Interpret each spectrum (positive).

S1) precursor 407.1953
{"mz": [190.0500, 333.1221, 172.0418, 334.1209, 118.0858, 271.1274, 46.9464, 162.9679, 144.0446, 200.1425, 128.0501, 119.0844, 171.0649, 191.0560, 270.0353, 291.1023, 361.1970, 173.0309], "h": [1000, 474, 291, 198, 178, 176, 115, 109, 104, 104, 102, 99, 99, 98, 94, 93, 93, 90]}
Small ions: 128.0501 C9H6N+, 118.0858 C5H12NO2+. No formula scored well. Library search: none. It comes off at 5.9 min.

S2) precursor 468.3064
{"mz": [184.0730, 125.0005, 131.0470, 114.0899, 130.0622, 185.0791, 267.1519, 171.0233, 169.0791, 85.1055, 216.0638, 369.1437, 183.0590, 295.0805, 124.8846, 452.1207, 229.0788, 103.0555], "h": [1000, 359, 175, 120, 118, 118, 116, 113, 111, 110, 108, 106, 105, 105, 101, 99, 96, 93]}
Tentative composition C22H47NO7P+. It comes off at 6.1 min.
Peak formulas, by exact mass: 125.0005 = C2H6O4P+ | 216.0638 = C5H15NO6P+

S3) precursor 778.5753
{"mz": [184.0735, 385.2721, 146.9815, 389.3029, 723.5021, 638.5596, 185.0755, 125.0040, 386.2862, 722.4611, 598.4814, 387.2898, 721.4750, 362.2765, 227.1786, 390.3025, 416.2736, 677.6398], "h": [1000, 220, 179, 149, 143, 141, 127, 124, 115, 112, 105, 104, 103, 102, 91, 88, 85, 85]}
Tentative composition C45H81NO7P+. Likely class: Glycerophospholipids. It comes off at 8.6 min.
Peak formulas, by exact mass: 227.1786 = C17H23+ | 386.2862 = C28H36N+ | 387.2898 = C25H39O3+ | 389.3029 = C25H41O3+ | 390.3025 = C24H40NO3+ | 638.5596 = C39H77NO3P+

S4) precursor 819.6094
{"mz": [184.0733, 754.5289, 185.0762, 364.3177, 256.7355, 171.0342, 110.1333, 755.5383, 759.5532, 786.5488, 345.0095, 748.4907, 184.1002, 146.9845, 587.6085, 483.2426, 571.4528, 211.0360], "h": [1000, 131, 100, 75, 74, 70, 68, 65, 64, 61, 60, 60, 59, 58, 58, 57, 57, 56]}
A weak lead: PC O-40:7, C48H84NO7P, [M+H]+. What was isolated is the M+1 isotope of that ion. It comes off at 8.8 min.

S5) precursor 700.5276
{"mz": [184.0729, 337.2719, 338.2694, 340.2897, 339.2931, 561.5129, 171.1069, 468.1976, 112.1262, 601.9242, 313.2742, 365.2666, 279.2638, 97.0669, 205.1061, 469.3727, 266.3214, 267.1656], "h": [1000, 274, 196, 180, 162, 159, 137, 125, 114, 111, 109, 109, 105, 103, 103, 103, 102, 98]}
Tentative composition C39H75NO7P+. It comes off at 8.9 min.
Peak formulas, by exact mass: 313.2742 = C19H37O3+ | 337.2719 = C21H37O3+ | 338.2694 = C20H36NO3+ | 339.2931 = C24H37N+• | 365.2666 = C22H37O4+

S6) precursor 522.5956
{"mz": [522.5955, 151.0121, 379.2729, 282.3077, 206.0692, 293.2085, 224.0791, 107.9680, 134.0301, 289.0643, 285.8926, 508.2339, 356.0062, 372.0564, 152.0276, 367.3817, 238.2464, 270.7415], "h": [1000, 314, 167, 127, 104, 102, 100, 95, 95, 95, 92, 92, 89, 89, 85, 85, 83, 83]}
Tentative composition C36H76N+. A better scan would help confirm this. It comes off at 8.6 min.

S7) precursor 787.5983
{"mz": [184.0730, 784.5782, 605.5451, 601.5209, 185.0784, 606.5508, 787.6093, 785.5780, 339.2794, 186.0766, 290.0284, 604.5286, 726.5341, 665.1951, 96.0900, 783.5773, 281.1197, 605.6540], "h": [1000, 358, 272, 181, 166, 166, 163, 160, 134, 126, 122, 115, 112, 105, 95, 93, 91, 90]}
Tentative composition C43H84N2O8P+. It comes off at 7.5 min.
Peak formulas, by exact mass: 601.5209 = C39H69O4+ | 604.5286 = C38H70NO4+ | 726.5341 = C40H75N2O7P+•

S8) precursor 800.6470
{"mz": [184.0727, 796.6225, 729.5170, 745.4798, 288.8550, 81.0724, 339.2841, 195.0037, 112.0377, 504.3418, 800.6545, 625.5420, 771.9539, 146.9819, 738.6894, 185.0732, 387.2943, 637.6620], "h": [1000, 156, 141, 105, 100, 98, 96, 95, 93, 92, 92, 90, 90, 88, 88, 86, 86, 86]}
A weak lead: PC O-38:2, C46H90NO7P, [M+H]+. A better scan would help confirm this. It comes off at 8.7 min.
Peak formulas, by exact mass: 504.3418 = C26H51NO6P+ | 800.6545 = precursor

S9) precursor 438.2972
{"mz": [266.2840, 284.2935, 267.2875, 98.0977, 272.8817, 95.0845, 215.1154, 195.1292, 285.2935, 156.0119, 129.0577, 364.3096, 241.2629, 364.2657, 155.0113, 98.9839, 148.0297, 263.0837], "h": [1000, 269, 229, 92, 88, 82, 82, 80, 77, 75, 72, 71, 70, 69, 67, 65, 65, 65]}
Likely the lipid LPE O-16:1 (C21H44NO6P, [M+H]+). It comes off at 6.9 min.
Peak formulas, by exact mass: 95.0845 = C7H11+ | 98.9839 = H4O4P+ | 155.0113 = C3H8O5P+ | 266.2840 = C18H36N+ | 284.2935 = C18H38NO+

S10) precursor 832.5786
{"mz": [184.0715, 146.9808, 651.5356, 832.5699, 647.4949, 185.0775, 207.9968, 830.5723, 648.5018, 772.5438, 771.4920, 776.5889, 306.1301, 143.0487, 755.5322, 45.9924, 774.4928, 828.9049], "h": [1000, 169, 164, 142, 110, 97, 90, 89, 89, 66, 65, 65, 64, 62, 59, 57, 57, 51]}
Tentative composition C46H84NNaO8P+. A better scan would help confirm this. It comes off at 8.9 min.
Peak formulas, by exact mass: 143.0487 = C10H7O+ | 146.9808 = C2H5NaO4P+ | 207.9968 = C3H8NNaO6P+ | 776.5889 = C44H84NNaO6P+ (loss of C2O2)

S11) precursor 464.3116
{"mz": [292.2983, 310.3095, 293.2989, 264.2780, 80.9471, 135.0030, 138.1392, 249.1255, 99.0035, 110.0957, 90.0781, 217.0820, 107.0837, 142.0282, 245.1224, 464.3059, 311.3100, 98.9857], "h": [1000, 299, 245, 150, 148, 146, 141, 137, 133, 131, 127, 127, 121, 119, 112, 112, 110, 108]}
Tentative composition C23H47NO6P+. Likely class: Glycerophospholipids. It comes off at 7.0 min.
Peak formulas, by exact mass: 110.0957 = C7H12N+ | 217.0820 = C6H18O6P+ | 249.1255 = C11H22O4P+ | 292.2983 = C20H38N+ | 310.3095 = C20H40NO+

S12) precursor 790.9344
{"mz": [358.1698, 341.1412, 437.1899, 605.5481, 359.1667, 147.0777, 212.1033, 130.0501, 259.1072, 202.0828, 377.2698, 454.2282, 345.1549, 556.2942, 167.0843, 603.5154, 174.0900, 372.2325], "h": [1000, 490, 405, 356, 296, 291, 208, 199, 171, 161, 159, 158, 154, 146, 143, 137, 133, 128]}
Small ions: 130.0501 C5H8NO3+. No formula scored well. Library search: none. It comes off at 6.2 min.

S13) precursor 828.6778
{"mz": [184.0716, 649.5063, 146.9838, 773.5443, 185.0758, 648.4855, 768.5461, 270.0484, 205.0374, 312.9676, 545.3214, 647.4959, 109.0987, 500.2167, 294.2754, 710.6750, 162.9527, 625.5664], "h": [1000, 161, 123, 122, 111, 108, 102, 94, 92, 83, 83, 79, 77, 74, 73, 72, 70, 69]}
A weak lead: PC O-40:2, C48H94NO7P, [M+H]+. A better scan would help confirm this. It comes off at 8.9 min.
Peak formulas, by exact mass: 146.9838 = C4H4O4P+ | 625.5664 = C39H78O3P+

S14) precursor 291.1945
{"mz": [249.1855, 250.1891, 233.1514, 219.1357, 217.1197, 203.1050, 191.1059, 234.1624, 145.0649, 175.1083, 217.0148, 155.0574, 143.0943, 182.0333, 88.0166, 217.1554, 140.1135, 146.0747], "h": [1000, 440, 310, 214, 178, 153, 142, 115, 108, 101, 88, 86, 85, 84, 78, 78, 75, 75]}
Tentative composition C18H27O3+. It comes off at 6.6 min.

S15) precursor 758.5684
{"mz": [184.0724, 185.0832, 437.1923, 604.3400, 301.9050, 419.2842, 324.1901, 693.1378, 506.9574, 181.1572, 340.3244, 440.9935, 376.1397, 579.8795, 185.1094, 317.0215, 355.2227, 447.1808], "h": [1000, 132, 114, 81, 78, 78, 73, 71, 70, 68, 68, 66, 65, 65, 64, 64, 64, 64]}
Likely the lipid PC 34:2 (C42H80NO8P, [M+H]+). It comes off at 6.7 min.
Peak formulas, by exact mass: 185.0832 = C12H11NO+• | 355.2227 = C16H36O6P+

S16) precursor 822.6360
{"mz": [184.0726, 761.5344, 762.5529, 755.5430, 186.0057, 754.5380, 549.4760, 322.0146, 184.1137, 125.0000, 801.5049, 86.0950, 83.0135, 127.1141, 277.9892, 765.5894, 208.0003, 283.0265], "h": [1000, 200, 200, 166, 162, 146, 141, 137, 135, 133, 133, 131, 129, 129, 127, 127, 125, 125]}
Likely the lipid PC O-40:5 (C48H88NO7P, [M+H]+). It comes off at 9.0 min.

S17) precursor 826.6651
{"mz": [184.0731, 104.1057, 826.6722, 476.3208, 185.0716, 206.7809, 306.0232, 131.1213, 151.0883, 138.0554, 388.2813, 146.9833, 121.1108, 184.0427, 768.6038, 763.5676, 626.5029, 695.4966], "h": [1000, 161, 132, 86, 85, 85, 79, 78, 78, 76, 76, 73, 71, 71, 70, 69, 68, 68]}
A weak lead: PC O-40:3, C48H92NO7P, [M+H]+. It comes off at 9.0 min.
Peak formulas, by exact mass: 138.0554 = C7H8NO2+ | 146.9833 = C4H4O4P+ | 826.6722 = precursor

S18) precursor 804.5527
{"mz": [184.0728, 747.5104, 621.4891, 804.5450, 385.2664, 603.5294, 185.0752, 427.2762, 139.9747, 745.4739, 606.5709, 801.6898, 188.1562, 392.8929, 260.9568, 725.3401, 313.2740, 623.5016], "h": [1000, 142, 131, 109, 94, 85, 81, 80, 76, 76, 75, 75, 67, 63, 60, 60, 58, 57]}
Likely the lipid PC 38:7 (C46H78NO8P, [M+H]+). It comes off at 8.3 min.
Peak formulas, by exact mass: 139.9747 = CH3NO5P+ | 313.2740 = C19H37O3+ | 804.5450 = precursor

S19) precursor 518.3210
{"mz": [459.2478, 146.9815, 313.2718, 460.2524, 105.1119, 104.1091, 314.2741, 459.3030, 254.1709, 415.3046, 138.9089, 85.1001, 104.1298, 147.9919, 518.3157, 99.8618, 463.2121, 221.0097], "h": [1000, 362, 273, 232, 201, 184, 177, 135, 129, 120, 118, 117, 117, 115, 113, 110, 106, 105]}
A weak lead: LPC 16:0, C24H50NO7P, [M+Na]+. It comes off at 6.8 min.
Peak formulas, by exact mass: 85.1001 = C6H13+ | 146.9815 = C2H5NaO4P+ | 254.1709 = C12H25NNaO3+ | 313.2718 = C19H37O3+ | 459.2478 = C21H41NaO7P+ (loss of C3H9N) | 518.3157 = precursor

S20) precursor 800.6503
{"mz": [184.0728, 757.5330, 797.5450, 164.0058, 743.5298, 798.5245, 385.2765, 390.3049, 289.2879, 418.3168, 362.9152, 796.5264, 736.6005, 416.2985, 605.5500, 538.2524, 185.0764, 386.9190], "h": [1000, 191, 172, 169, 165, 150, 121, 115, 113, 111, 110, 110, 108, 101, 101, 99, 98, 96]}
A weak lead: PC O-38:2, C46H90NO7P, [M+H]+. It comes off at 9.1 min.
Peak formulas, by exact mass: 289.2879 = C21H37+ | 605.5500 = C39H73O4+ | 736.6005 = C44H83NO5P+ (loss of C2H8O2)

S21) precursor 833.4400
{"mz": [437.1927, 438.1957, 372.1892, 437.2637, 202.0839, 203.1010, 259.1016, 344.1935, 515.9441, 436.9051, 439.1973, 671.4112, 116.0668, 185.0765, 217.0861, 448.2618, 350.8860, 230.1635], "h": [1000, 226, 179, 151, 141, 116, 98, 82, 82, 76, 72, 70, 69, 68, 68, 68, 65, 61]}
No formula scored well. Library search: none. It comes off at 5.9 min.

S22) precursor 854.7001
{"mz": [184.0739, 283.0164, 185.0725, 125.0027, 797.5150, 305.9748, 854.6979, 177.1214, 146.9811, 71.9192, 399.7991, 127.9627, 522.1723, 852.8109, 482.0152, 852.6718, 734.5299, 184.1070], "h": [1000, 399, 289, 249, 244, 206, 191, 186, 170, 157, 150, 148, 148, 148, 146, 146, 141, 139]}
Tentative composition C50H97NO7P+. A better scan would help confirm this. It comes off at 8.8 min.

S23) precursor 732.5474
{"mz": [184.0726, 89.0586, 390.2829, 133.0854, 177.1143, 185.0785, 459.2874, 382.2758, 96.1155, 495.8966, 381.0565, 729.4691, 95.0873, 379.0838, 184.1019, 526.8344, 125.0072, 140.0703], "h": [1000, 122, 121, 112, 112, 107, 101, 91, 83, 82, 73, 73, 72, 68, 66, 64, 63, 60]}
Small ions: 89.0586 C4H9O2+. No formula scored well. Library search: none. It comes off at 7.3 min.

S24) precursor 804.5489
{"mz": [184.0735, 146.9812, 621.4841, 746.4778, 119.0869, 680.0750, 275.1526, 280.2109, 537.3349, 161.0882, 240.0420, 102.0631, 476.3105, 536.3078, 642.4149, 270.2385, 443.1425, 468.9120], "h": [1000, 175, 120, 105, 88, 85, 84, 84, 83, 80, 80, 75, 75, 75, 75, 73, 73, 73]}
Tentative composition C46H79NO8P+. A better scan would help confirm this. It comes off at 7.7 min.
Peak formulas, by exact mass: 240.0420 = C10H11NO4P+ | 280.2109 = C13H30NO5+ | 476.3105 = C24H47NO6P+ | 537.3349 = C30H50O6P+ | 642.4149 = C34H61NO8P+ | 746.4778 = C42H69NO8P+ (loss of C4H10)

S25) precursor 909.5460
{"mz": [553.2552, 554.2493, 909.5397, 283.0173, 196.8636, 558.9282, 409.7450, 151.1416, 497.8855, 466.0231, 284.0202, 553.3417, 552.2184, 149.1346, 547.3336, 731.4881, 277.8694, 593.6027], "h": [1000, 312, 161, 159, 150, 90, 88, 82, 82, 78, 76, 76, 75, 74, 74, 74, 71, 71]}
Likely formula C47H83O13P ([M+Na]+, ion C47H83NaO13P+). It comes off at 8.6 min.
Peak formulas, by exact mass: 553.3417 = C32H51NaO4P+ | 909.5397 = precursor

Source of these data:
Source: Homo sapiens
MS platform: maXis
Preparation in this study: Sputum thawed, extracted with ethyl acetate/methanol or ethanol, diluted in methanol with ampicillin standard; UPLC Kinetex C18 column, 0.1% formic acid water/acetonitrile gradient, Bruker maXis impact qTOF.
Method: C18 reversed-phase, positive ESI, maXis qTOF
Material: sputum
Data set: Cross Sectional CF Sputum Samples
